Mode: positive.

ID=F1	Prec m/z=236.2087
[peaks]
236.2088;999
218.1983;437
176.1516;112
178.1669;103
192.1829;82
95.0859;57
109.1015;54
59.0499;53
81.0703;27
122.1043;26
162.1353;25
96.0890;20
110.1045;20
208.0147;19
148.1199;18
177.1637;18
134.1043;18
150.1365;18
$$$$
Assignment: Precursor loses H2O to 218.1983. No confident formula. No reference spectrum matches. Retention 234 s.

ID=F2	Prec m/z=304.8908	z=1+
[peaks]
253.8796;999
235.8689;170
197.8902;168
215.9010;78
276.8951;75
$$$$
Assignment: Reads as inorganic or metal-containing ion. Confidence 0.80. Retention 424 s.

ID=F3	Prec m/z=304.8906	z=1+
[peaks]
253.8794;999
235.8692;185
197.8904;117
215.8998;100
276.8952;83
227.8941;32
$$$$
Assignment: Reads as inorganic or metal-containing ion. Confidence 0.80. Retention 469 s.

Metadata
Organism: Polaribacter porphyrae
Mass spectrometer: Q Exactive Plus
Study design: Metabolite extracts of marine bacterial isolates from the Wadden Sea were submitted as reference data for microbeMASST. Each run is a different bacterial isolate, with no treatment comparison.
Preparation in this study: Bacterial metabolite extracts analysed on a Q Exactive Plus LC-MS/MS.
Setting: Wadden Sea isolate
Material: bacterial metabolite extract
Data set: microbeMASST submission MPI Bremen
Tags: Bacteria, Metabolite extract
